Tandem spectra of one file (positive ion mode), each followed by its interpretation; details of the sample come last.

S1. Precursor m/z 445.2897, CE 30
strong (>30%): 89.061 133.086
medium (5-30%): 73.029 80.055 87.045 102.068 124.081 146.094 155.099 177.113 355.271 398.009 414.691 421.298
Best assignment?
By mass alone: 133.086 C6H13O3+, 89.061 C4H9O2+, 87.045 C4H7O2+, 73.029 C3H5O2+. Often a marker: 133.086 (polyethylene glycol unit), 89.061 (polyethylene glycol unit); isomers are possible.

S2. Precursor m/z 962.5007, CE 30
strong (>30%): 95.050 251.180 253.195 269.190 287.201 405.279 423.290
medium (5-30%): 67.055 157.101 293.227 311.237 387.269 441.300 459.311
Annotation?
By mass alone: 157.101 C12H13+, 95.050 C6H7O+, 67.055 C5H7+.

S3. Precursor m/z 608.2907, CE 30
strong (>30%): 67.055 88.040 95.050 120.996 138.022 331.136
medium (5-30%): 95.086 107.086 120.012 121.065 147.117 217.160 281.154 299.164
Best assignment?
By mass alone: 147.117 C11H15+, 121.065 C8H9O+, 107.086 C8H11+, 95.086 C7H11+, 95.050 C6H7O+, 88.040 C3H6NO2+, 67.055 C5H7+.

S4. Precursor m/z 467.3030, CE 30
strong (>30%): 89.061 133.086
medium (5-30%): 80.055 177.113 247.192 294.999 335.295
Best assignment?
Candidate ion formulas, none certain: C26H43O7+ (score 0.11, explains 71%). By mass alone: 133.086 C6H13O3+, 89.061 C4H9O2+. Often a marker: 133.086 (polyethylene glycol unit), 89.061 (polyethylene glycol unit); isomers are possible.

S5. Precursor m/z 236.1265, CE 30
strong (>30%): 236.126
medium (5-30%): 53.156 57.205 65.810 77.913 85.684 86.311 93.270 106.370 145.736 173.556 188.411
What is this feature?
Composition C11H19NNaO3+; not identified further. This ion alone may not settle the call.

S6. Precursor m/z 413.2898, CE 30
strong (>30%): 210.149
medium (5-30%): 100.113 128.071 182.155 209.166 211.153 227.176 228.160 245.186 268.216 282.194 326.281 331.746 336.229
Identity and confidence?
By mass alone: 128.071 C6H10NO2+, 100.113 C6H14N+.

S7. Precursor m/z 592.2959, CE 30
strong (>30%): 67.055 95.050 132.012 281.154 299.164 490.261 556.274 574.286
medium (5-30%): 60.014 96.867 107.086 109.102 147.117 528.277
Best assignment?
Losses from the precursor: H2O to 574.286. By mass alone: 147.117 C11H15+, 109.102 C8H13+, 107.086 C8H11+, 95.050 C6H7O+, 67.055 C5H7+.

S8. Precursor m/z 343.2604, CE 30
strong (>30%): 172.134 [C9H18NO2+] 173.118 [C9H17O3+]
medium (5-30%): 61.021 71.095 109.101 [C8H13+] 155.107 [C9H15O2+]
Identity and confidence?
Ion formula probably C18H35N2O4+. Confidence 0.83.

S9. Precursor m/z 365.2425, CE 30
strong (>30%): 194.116 [C9H17NNaO2+]
medium (5-30%): 203.053 365.242 [C18H34N2NaO4+ precursor]
weak (<5%): 172.151 184.891 212.007 288.989 319.719
What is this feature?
Ion formula probably C18H34N2NaO4+. Confidence 0.68.

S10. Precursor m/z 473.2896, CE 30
strong (>30%): 67.055 [C5H7+] 95.050 [C6H7O+] 283.170 [C19H23O2+]
medium (5-30%): 75.034 107.086 [C8H11+] 173.096 [C12H13O+] 185.097 [C13H13O+] 197.134 [C15H17+] 199.112 [C14H15O+] 213.128 [C15H17O+] 239.143 255.176 [C18H23O+] 267.174 437.269
Best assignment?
Ion formula probably C28H41O6+. Confidence 0.80.
Structure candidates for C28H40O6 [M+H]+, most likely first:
- Dihydrowithaferin A, CC1=C(CO)C(=O)OC(C(C)C2CCC3C4CC5OC56C(O)CCC(=O)C6(C)C4CCC23C)C1 0.32
- none of these 0.68

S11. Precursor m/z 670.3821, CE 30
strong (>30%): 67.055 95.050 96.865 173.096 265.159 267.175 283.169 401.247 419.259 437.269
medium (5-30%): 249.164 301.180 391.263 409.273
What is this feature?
By mass alone: 95.050 C6H7O+, 67.055 C5H7+.

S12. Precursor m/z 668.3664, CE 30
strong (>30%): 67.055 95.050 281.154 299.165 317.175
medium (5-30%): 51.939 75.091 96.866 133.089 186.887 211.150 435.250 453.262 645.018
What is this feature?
By mass alone: 95.050 C6H7O+, 67.055 C5H7+.

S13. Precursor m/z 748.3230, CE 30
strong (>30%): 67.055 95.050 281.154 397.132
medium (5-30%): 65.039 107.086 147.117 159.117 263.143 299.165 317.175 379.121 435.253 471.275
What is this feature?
By mass alone: 159.117 C12H15+, 107.086 C8H11+, 95.050 C6H7O+, 67.055 C5H7+, 65.039 C5H5+.

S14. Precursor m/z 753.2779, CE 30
strong (>30%): 655.311 [C34H48NaO11+ (H2O4S lost)] 673.321 [C34H50NaO12+ (SO3 lost)]
medium (5-30%): 96.864 493.255 511.267
weak (<5%): 118.084 205.222 213.095 272.247 357.313 560.131 644.474 673.445 753.272 [C34H50NaO15S+ precursor]
Which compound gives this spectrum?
Ion formula probably C34H50NaO15S+. Confidence 0.59.

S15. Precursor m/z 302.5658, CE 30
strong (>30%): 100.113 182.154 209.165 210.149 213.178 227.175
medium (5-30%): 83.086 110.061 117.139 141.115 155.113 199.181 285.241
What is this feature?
By mass alone: 100.113 C6H14N+, 83.086 C6H11+.

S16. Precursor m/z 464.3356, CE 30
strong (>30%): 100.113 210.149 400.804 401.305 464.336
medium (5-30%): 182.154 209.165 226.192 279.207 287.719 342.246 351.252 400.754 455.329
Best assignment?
By mass alone: 100.113 C6H14N+.

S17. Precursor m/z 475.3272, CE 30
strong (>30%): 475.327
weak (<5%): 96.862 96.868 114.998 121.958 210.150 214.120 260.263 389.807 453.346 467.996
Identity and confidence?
Composition C24H44N4NaO4+; not identified further. This ion alone may not settle the call.

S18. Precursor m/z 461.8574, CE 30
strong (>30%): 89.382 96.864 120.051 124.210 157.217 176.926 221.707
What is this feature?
Ion formula probably C15H11Br2ClNO2S+. Some main peaks are unassigned, so the spectrum may be mixed.

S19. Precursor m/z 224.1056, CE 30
strong (>30%): 121.065 [C8H9O+] 165.055
medium (5-30%): 60.082 [C3H10N+] 93.071 [C7H9+]
Which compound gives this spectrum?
Ion formula probably C10H19KNO2+. This ion alone may not settle the call. Confidence 0.87.

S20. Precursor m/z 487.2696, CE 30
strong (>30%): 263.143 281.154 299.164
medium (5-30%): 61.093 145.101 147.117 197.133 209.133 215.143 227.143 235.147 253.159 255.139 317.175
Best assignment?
Ion formula probably C28H39O7+.

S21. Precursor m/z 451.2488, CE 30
strong (>30%): 197.133 [C15H17+] 281.154 [C19H21O2+]
medium (5-30%): 235.148 237.128 [C17H17O+] 253.159 [C18H21O+] 263.143 [C19H19O+]
weak (<5%): 96.861 96.868 143.086 195.117 211.148 281.123 281.185 433.240
Identity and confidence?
Ion formula probably C28H35O5+. Confidence 0.82.

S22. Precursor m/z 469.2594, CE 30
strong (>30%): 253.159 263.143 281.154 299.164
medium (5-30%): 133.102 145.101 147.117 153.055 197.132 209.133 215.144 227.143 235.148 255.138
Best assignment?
Composition C28H37O6+; not identified further.

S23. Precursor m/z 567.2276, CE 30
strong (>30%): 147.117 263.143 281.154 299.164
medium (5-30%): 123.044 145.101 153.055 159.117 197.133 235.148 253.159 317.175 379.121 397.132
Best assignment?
Ion formula probably C28H39O10S+.

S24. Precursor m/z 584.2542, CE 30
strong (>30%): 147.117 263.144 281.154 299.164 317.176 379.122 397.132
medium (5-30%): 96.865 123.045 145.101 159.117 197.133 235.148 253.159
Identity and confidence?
By mass alone: 159.117 C12H15+, 145.101 C11H13+, 123.045 C7H7O2+.

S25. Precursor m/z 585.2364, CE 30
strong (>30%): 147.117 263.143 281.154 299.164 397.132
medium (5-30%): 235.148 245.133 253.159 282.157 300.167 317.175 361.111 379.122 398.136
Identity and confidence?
By mass alone: 147.117 C11H15+.

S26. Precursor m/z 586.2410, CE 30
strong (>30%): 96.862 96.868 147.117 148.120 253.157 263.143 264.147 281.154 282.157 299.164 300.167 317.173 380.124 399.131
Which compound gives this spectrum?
Unknown.

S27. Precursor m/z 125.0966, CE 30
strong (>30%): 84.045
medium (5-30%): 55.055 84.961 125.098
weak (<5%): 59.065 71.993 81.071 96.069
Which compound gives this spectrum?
Ion formula probably C8H13O+.

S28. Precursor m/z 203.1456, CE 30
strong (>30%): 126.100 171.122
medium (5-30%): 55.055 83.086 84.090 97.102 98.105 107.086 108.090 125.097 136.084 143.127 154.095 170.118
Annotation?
By mass alone: 125.097 C8H13O+, 107.086 C8H11+, 97.102 C7H13+, 83.086 C6H11+.

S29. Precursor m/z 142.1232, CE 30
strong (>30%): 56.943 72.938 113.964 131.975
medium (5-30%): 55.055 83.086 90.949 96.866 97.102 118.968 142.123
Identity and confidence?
Ion formula probably C8H16NO+. Possibly formed in the source. Some main peaks are unassigned, so the spectrum may be mixed.
